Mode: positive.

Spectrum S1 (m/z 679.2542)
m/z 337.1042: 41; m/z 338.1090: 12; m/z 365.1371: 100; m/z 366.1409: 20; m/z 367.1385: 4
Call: Tentative formulas, best first: C40H39O10+, score 0.15. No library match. Eluted at 1.7 min.

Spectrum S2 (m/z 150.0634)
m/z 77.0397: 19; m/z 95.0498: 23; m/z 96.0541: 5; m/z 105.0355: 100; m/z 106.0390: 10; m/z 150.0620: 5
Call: Ion formula C9H9O2+; adduct and structure open. What was isolated is the M+1 isotope of that ion. Eluted at 1.8 min.

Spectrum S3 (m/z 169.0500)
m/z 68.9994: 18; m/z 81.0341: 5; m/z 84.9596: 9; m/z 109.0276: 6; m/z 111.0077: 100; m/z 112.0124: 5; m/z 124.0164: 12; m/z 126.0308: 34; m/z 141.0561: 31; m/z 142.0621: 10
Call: Tentatively 2,6-Dimethoxyquinone, COC1=CC(=O)C=C(OC)C1=O (C8H8O4, [M+H]+). Eluted at 1.8 min.
Ranked candidates for C8H8O4 [M+H]+: 2,6-Dimethoxyquinone, COC1=CC(=O)C=C(OC)C1=O (0.60); 2,5-Dimethoxy-1,4-benzoquinone, COC1=CC(=O)C(OC)=CC1=O (0.14); 4,5-dimethoxycyclohexa-3,5-diene-1,2-dione, COC1=CC(=O)C(=O)C=C1OC (0.05); 3,5-dimethoxycyclohexa-3,5-diene-1,2-dione, COC1=CC(=O)C(=O)C(OC)=C1 (0.04); not listed (0.17)
Annotated peaks: 141.0561 = C7H9O3+; 111.0077 = C5H3O3+; 109.0276 = C6H5O2+; 81.0341 = C5H5O+

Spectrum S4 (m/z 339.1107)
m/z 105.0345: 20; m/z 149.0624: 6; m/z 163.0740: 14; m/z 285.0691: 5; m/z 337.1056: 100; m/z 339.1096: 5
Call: Tentatively Diethylene glycol dibenzoate, O=C(OCCOCCOC(=O)c1ccccc1)c1ccccc1 (C18H18O5, [M+Na]+). What was isolated is the M+2 isotope of that ion. Eluted at 1.8 min.

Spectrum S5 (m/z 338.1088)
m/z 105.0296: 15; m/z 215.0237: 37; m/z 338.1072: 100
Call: Tentative composition C18H18NaO5+. What was isolated is the M+1 isotope of that ion. Eluted at 2.0 min.

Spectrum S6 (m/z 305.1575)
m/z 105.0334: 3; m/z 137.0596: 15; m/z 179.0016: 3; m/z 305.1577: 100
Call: Likely Hexaethylene glycol, OCCOCCOCCOCCOCCOCCO (C12H26O7, [M+Na]+). Another ion of the same compound would help confirm this. Eluted at 2.0 min.
Annotated peaks: 305.1577 = C12H26NaO7+ (precursor); 137.0596 = C8H9O2+; 105.0334 = C7H5O+

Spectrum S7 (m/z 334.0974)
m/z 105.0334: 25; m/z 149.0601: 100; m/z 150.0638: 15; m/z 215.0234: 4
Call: No confident formula. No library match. Eluted at 2.1 min.

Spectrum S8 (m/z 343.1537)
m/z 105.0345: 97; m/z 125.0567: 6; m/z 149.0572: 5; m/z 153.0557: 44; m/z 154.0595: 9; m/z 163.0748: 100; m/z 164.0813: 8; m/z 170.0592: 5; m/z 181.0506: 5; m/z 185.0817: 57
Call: Likely Di(propylene glycol) dibenzoate, CC(COCC(C)OC(=O)c1ccccc1)OC(=O)c1ccccc1 or a close isomer (C20H22O5, [M+H]+). Eluted at 2.3 min.
Ranked candidates for C20H22O5 [M+H]+: Di(propylene glycol) dibenzoate, CC(COCC(C)OC(=O)c1ccccc1)OC(=O)c1ccccc1 (0.39); 2-(2-benzoyloxypropoxy)propyl benzoate, CC(COC(=O)c1ccccc1)OCC(C)OC(=O)c1ccccc1 (0.17); 3-(3-benzoyloxypropoxy)propyl benzoate, O=C(OCCCOCCCOC(=O)c1ccccc1)c1ccccc1 (0.09); 2-(1-benzoyloxypropan-2-yloxy)propyl benzoate, CC(COC(=O)c1ccccc1)OC(C)COC(=O)c1ccccc1 (0.04); not listed (0.31)
Annotated peaks: 185.0817 = C9H13O4+; 181.0506 = C9H9O4+; 163.0748 = C10H11O2+; 153.0557 = C8H9O3+; 105.0345 = C7H5O+

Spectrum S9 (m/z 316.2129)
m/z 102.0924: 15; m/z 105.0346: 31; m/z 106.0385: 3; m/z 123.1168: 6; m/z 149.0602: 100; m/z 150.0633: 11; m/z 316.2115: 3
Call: C16H30NO5+; most likely C16H29NO5 as [M+H]+. No structure assigned. This scan alone may not settle the call. Eluted at 2.4 min.
Ranked candidates for C16H29NO5 [M+H]+: COC(=O)CCC(=O)OCCN1C(C)(C)CC(O)CC1(C)C (0.09); CC1(C)CC(OC(=O)CCCC(=O)O)CC(C)(C)N1CCO (in silico) (0.03); not listed (0.88)
Annotated peaks: 316.2115 = C16H30NO5+ (precursor); 149.0602 = C9H9O2+; 123.1168 = C9H15+; 105.0346 = C7H5O+; 102.0924 = C5H12NO+

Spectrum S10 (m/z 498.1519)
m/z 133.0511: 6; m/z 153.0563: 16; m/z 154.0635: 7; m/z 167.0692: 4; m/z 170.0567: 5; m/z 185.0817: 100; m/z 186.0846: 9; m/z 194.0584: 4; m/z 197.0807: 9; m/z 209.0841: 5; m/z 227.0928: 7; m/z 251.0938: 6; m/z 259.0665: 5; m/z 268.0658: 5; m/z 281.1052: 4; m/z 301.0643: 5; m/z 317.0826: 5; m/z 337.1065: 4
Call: Tentative composition C19H29N3NaO9S+. Another ion of the same compound would help confirm this. Eluted at 2.5 min.
Annotated peaks: 209.0841 = C8H17O4S+; 185.0817 = C9H13O4+; 153.0563 = C8H9O3+; 133.0511 = C5H9O4+

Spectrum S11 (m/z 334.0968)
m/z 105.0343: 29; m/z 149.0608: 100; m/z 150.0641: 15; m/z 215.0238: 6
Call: No confident formula. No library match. Eluted at 2.7 min.

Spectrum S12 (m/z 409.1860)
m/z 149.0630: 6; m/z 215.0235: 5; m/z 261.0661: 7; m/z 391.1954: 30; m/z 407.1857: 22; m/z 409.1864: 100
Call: Tentative composition C19H30NaO8+. This scan alone may not settle the call. Eluted at 2.7 min.

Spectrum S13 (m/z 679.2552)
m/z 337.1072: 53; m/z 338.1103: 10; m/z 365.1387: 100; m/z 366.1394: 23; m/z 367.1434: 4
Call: Tentative formulas, best first: C40H39O10+, score 0.19. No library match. Eluted at 2.8 min.

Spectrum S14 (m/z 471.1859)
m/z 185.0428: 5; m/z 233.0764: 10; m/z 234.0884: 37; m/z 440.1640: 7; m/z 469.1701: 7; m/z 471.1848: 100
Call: C20H32NaO11+; most likely C20H32O11 as [M+Na]+. No structure assigned. This scan alone may not settle the call. Eluted at 2.8 min.
Ranked candidates for C20H32O11 [M+Na]+: COc1cc(OC(CO)COC2OC(CO)C(O)C(O)C2O)c(OC)cc1CCCO (0.25); COc1cc(CCCO)cc(OC)c1OC(CO)COC1OC(CO)C(O)C(O)C1O (in silico) (0.11); not listed (0.64)
Annotated peaks: 471.1848 = C20H32NaO11+ (precursor); 233.0764 = C11H14NaO4+

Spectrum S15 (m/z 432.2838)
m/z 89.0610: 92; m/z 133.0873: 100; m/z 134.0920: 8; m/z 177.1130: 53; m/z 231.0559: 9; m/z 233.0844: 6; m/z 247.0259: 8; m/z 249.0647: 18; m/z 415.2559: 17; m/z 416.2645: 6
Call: Likely Nonaethylene glycol, OCCOCCOCCOCCOCCOCCOCCOCCOCCO (C18H38O10, [M+NH4]+). Eluted at 3.0 min.
Ranked candidates for C18H38O10 [M+NH4]+: Nonaethylene glycol, OCCOCCOCCOCCOCCOCCOCCOCCOCCO (0.89); not listed (0.11)
Annotated peaks: 415.2559 = C18H39O10+; 177.1130 = C8H17O4+ (*CCOCCOCCOCCO); 133.0873 = C6H13O3+ (*CCOCCOCCO); 89.0610 = C4H9O2+ (*CCOCCO)

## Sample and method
Organism: Homo sapiens
Mass spectrometer: maXis
Preparation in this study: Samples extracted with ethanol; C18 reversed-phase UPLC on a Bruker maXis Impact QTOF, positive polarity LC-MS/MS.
Material: skin swab
Method: C18 RP-UPLC maXis Impact positive mode
Clinical group: healthy late preterm infant
Repository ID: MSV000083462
